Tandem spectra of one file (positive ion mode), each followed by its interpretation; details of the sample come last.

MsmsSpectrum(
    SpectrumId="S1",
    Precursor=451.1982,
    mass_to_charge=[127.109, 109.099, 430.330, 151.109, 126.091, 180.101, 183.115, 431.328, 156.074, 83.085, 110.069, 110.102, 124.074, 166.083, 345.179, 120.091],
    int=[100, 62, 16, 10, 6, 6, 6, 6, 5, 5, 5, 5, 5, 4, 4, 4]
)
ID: C20H35O9S+; most likely C20H34O9S as [M+H]+. No structure assigned. Another ion of the same compound would help confirm this. Retention 4.4 min.
Peak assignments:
183.115 C14H15+
151.109 C10H15O+
127.109 C8H15O+
109.099 C8H13+
83.085 C6H11+

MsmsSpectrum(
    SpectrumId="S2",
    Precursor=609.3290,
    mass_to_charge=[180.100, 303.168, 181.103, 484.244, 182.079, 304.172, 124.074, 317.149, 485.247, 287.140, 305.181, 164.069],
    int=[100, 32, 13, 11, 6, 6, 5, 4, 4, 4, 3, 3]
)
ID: C33H45N4O7+; most likely C33H44N4O7 as [M+H]+. No structure assigned. Likely class: Tetrapyrroles and derivatives. This scan alone may not settle the call. Retention 4.5 min.
Ranked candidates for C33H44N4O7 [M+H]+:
0.22 CCC1=C(C)C(Cc2[nH]c(Cc3[nH]c(CC4NC(=O)C(C)=C4CCO)c(C)c3CCC(=O)O)c(CCC(=O)O)c2C)NC1=O
0.03 CC=C1C(=O)NC(Cc2[nH]c(Cc3[nH]c(=CC4NC(=O)C(C)C4CC)c(=CO)c3CCC(=O)O)c(CCC(=O)O)c2C)C1C
0.03 CCC1C(=O)NC(Cc2[nH]c(Cc3[nH]c(C=C4NC(=O)C(C)C4CC)c(C)c3CCC(=O)O)c(CCC(=O)O)c2C)C1=CO
0.72 none of these
Peak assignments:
182.079 C9H12NO3+
180.100 C10H14NO2+
124.074 C7H10NO+

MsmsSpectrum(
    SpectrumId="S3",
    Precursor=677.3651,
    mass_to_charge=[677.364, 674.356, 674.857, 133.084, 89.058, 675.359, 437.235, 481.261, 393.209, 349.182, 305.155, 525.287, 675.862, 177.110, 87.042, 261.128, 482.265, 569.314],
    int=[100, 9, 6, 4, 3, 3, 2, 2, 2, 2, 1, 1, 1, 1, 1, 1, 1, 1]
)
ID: By mass alone: 89.058 C4H9O2+, 87.042 C4H7O2+. Commonly read as 89.058 (polyethylene glycol unit), though other structures fit. Retention 3.9 min.

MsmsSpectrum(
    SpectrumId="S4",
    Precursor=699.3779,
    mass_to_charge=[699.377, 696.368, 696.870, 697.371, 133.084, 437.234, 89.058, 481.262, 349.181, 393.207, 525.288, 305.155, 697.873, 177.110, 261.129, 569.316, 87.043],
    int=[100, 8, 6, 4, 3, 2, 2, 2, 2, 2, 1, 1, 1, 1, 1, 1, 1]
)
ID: By mass alone: 89.058 C4H9O2+, 87.043 C4H7O2+. Commonly read as 89.058 (polyethylene glycol unit), though other structures fit. Retention 4.0 min.

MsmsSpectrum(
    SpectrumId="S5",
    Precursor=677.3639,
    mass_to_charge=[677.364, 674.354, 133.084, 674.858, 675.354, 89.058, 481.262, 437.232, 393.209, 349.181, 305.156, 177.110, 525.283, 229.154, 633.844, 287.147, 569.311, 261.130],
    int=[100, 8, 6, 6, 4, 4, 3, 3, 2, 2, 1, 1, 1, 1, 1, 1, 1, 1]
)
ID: By mass alone: 89.058 C4H9O2+. Commonly read as 89.058 (polyethylene glycol unit), though other structures fit. Retention 3.9 min.

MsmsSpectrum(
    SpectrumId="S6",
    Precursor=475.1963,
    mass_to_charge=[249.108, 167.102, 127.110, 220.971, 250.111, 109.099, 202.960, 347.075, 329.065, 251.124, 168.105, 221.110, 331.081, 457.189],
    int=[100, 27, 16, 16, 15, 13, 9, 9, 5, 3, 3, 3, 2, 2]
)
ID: Best ion formula, uncertain: C20H36NaO9S+. Retention 4.3 min.
Peak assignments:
347.075 C12H20NaO8S+
329.065 C12H18NaO7S+
202.960 C4H4NaO6S+
167.102 C8H16NaO2+
127.110 C8H15O+
109.099 C8H13+

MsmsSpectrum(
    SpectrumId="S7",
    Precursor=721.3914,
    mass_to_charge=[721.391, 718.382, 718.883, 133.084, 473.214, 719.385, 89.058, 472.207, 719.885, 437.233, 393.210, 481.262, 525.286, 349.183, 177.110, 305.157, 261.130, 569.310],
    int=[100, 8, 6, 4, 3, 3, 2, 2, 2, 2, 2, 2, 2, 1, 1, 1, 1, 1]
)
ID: Best ion formula, uncertain: C43H53N4O6+. This scan alone may not settle the call. Retention 4.0 min.
Peak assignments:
472.207 C29H30NO5+
349.183 C17H25N4O4+
305.157 C15H21N4O3+

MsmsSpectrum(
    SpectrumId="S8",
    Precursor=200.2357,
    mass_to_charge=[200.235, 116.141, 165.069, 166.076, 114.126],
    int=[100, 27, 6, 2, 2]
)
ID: Ion formula C13H30N+; adduct and structure open. Likely class: Organonitrogen compounds. This scan alone may not settle the call. Retention 4.6 min.
Peak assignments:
200.235 C13H30N+ (precursor)
116.141 C7H18N+
114.126 C7H16N+

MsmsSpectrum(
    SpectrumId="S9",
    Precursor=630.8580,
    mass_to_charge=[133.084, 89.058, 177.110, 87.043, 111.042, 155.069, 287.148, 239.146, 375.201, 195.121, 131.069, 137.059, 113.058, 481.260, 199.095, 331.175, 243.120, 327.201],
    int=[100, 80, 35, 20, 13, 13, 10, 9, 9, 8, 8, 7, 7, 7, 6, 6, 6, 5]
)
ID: By mass alone: 89.058 C4H9O2+, 87.043 C4H7O2+. Commonly read as 89.058 (polyethylene glycol unit), though other structures fit. Retention 3.9 min.

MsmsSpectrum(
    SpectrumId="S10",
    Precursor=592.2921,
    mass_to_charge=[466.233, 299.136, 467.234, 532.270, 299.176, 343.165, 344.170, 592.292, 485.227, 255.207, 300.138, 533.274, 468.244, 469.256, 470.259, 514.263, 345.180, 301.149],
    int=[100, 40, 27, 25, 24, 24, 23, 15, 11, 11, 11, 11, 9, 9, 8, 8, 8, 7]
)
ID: C29H47NNaO8S+; most likely C29H47NO8S as [M+Na]+. No structure assigned. This scan alone may not settle the call. Retention 4.3 min.
Peak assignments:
345.180 C19H30NaO2S+

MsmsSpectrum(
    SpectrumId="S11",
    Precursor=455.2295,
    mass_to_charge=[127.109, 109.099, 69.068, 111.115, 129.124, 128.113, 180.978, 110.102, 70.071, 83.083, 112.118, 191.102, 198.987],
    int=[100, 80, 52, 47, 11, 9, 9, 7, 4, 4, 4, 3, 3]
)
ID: Best ion formula, uncertain: C20H39O9S+. Another ion of the same compound would help confirm this. Retention 4.3 min.
Peak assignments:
180.978 C4H5O6S+
129.124 C8H17O+
127.109 C8H15O+
111.115 C8H15+
109.099 C8H13+
69.068 C5H9+

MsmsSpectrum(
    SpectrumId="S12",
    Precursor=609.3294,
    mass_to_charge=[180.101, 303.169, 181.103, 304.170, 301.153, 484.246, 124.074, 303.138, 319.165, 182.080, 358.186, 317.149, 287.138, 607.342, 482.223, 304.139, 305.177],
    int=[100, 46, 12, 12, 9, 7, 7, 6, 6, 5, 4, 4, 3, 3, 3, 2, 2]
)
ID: C33H45N4O7+; most likely C33H44N4O7 as [M+H]+. No structure assigned. Likely class: Tetrapyrroles and derivatives. This scan alone may not settle the call. Retention 4.4 min.
Ranked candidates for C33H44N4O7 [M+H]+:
0.25 CCC1=C(C)C(Cc2[nH]c(Cc3[nH]c(CC4NC(=O)C(C)=C4CCO)c(C)c3CCC(=O)O)c(CCC(=O)O)c2C)NC1=O
0.03 CC=C1C(=O)NC(Cc2[nH]c(Cc3[nH]c(=CC4NC(=O)C(C)C4CC)c(=CO)c3CCC(=O)O)c(CCC(=O)O)c2C)C1C
0.03 CCC1C(=O)NC(Cc2[nH]c(Cc3[nH]c(C=C4NC(=O)C(C)C4CC)c(C)c3CCC(=O)O)c(CCC(=O)O)c2C)C1=CO
0.69 none of these
Peak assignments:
484.246 C31H34NO4+
358.186 C23H24N3O+
319.165 C22H23O2+
182.080 C9H12NO3+
180.101 C10H14NO2+
124.074 C7H10NO+

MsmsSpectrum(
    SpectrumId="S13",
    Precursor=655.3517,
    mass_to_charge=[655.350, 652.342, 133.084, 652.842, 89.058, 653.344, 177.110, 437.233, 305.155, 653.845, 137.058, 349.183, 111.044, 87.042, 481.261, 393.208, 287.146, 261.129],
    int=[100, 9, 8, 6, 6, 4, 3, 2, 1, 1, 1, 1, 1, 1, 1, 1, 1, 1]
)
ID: Best ion formula, uncertain: C30H55O15+. This scan alone may not settle the call. Retention 3.9 min.
Peak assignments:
481.261 C22H41O11+
437.233 C20H37O10+
393.208 C18H33O9+
349.183 C16H29O8+
305.155 C14H25O7+
287.146 C14H23O6+
261.129 C12H21O6+
177.110 C8H17O4+
137.058 C8H9O2+
133.084 C6H13O3+
111.044 C6H7O2+
89.058 C4H9O2+
87.042 C4H7O2+

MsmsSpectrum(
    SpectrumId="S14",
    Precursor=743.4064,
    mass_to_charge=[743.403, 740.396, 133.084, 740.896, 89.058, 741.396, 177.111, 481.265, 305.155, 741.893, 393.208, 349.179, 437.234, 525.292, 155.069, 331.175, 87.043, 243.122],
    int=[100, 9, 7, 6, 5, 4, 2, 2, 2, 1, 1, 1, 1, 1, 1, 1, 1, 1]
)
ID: By mass alone: 89.058 C4H9O2+, 87.043 C4H7O2+. Commonly read as 89.058 (polyethylene glycol unit), though other structures fit. Retention 4.0 min.

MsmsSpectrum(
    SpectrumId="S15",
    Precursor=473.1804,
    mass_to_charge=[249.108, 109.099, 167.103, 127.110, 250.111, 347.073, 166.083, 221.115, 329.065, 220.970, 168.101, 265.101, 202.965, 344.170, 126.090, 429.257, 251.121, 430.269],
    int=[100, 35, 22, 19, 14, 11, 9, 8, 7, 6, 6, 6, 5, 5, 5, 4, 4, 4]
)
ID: C20H34NaO9S+; most likely C20H34O9S as [M+Na]+. No structure assigned. Retention 4.4 min.
Ranked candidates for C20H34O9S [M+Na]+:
0.11 1,4-bis(2-acetylhexoxy)-1,4-dioxobutane-2-sulfonic acid, CCCCC(COC(=O)CC(C(=O)OCC(CCCC)C(C)=O)S(=O)(=O)O)C(C)=O
0.06 1,4-bis(2-ethylhexanoyloxy)-1,4-dioxobutane-2-sulfonic acid, CCCCC(CC)C(=O)OC(=O)CC(C(=O)OC(=O)C(CC)CCCC)S(=O)(=O)O
0.03 CCCCCCCC(=O)OC(=O)CC(C(=O)OC(=O)CCCCCCC)S(=O)(=O)O (in silico)
0.80 none of these
Peak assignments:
329.065 C12H18NaO7S+
265.101 C12H18NaO5+
251.121 C12H20NaO4+
167.103 C8H16NaO2+
127.110 C8H15O+

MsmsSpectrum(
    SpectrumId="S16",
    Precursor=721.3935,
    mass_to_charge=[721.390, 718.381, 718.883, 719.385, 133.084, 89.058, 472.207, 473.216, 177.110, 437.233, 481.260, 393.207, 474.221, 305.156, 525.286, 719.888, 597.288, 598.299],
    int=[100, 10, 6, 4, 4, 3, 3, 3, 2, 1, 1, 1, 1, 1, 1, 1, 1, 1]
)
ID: Best ion formula, uncertain: C43H53N4O6+. This scan alone may not settle the call. Retention 4.0 min.

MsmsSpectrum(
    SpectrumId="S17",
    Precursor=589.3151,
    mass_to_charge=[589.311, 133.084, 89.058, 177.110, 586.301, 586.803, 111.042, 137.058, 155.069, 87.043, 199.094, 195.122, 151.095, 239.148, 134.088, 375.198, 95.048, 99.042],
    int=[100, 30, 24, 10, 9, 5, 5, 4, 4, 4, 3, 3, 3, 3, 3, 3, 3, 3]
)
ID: By mass alone: 89.058 C4H9O2+, 87.043 C4H7O2+. Commonly read as 89.058 (polyethylene glycol unit), though other structures fit. Retention 3.8 min.

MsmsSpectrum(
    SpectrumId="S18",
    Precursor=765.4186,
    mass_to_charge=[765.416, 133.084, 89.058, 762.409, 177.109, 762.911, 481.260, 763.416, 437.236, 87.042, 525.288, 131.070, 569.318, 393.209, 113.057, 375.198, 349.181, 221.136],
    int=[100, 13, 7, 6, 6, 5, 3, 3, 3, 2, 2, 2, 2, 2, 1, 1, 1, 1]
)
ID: By mass alone: 89.058 C4H9O2+, 87.042 C4H7O2+. Commonly read as 89.058 (polyethylene glycol unit), though other structures fit. Retention 4.1 min.

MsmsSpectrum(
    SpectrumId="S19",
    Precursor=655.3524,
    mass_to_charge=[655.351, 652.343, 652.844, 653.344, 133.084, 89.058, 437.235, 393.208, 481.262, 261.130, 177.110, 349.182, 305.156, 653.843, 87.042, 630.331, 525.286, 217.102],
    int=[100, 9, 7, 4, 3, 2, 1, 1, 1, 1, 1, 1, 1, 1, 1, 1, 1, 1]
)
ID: Best ion formula, uncertain: C30H55O15+. This scan alone may not settle the call. Retention 3.9 min.

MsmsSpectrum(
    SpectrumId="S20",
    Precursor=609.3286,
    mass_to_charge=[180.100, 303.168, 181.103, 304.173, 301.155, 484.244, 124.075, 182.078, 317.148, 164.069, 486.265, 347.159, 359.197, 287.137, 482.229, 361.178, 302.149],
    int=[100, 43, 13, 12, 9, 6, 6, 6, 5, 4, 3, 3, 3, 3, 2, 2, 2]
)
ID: C33H45N4O7+; most likely C33H44N4O7 as [M+H]+. No structure assigned. Likely class: Tetrapyrroles and derivatives. Retention 4.4 min.
Ranked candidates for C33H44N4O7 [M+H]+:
0.30 CCC1=C(C)C(Cc2[nH]c(Cc3[nH]c(CC4NC(=O)C(C)=C4CCO)c(C)c3CCC(=O)O)c(CCC(=O)O)c2C)NC1=O
0.04 CC=C1C(=O)NC(Cc2[nH]c(Cc3[nH]c(=CC4NC(=O)C(C)C4CC)c(=CO)c3CCC(=O)O)c(CCC(=O)O)c2C)C1C
0.04 CCC1C(=O)NC(Cc2[nH]c(Cc3[nH]c(C=C4NC(=O)C(C)C4CC)c(C)c3CCC(=O)O)c(CCC(=O)O)c2C)C1=CO
0.62 none of these
Peak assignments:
484.244 C31H34NO4+
301.155 C22H21O+
182.078 C9H12NO3+
180.100 C10H14NO2+
124.075 C7H10NO+

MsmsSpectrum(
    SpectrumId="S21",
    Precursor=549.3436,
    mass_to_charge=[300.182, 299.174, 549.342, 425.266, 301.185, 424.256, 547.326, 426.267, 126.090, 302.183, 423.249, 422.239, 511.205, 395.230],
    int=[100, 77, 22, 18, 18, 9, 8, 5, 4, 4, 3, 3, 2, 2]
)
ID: C32H45N4O4+; most likely C32H44N4O4 as [M+H]+. No structure assigned. Likely class: Tetrapyrroles and derivatives. This scan alone may not settle the call. Retention 4.6 min.
Peak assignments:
549.342 C32H45N4O4+ (precursor)
425.266 C27H37O4+

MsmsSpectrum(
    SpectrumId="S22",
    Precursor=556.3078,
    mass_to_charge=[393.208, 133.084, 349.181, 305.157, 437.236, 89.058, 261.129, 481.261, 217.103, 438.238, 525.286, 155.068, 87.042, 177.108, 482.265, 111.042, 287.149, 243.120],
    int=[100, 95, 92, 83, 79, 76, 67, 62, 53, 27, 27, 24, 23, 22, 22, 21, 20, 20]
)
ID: By mass alone: 89.058 C4H9O2+, 87.042 C4H7O2+. Commonly read as 89.058 (polyethylene glycol unit), though other structures fit. Candidate ion formulas, none certain: C28H46NO10+ (score 0.22, explains 90%). Retention 3.8 min.

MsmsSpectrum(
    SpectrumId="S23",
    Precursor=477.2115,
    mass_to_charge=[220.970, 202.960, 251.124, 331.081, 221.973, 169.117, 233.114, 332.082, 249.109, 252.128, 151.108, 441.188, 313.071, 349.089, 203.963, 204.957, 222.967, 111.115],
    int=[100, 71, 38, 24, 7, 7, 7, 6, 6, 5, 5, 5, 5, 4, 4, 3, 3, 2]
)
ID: C20H38NaO9S+; most likely C20H38O9S as [M+Na]+. No structure assigned. This scan alone may not settle the call. Retention 4.3 min.
Peak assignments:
331.081 C12H20NaO7S+
169.117 C8H18NaO2+
151.108 C8H16NaO+

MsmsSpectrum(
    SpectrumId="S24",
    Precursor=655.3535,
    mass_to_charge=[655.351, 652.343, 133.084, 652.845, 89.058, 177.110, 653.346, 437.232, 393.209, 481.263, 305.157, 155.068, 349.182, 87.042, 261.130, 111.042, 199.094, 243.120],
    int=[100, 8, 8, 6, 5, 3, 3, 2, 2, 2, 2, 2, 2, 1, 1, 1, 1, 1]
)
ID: Best ion formula, uncertain: C30H55O15+. This scan alone may not settle the call. Retention 3.9 min.
Peak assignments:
481.263 C22H41O11+
437.232 C20H37O10+
393.209 C18H33O9+
349.182 C16H29O8+
305.157 C14H25O7+
261.130 C12H21O6+
243.120 C12H19O5+
199.094 C10H15O4+
177.110 C8H17O4+
155.068 C8H11O3+
133.084 C6H13O3+
111.042 C6H7O2+
89.058 C4H9O2+
87.042 C4H7O2+

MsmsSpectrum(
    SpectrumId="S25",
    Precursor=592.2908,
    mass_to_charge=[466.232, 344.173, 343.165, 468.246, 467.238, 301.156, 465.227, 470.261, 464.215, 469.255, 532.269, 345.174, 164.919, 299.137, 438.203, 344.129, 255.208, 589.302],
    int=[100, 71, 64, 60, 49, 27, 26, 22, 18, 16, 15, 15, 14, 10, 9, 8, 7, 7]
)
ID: C29H47NNaO8S+; most likely C29H47NO8S as [M+Na]+. No structure assigned. This scan alone may not settle the call. Retention 4.5 min.

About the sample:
Organism or sample type: Homo sapiens
MS platform: maXis
Preparation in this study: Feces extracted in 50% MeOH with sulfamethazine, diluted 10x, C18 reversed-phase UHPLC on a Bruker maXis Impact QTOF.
Method: C18 RP-UHPLC, Bruker maXis Impact
Extract: 50% methanol
Clinical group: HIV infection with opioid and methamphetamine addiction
Treatment: no buffer
Material: feces
Data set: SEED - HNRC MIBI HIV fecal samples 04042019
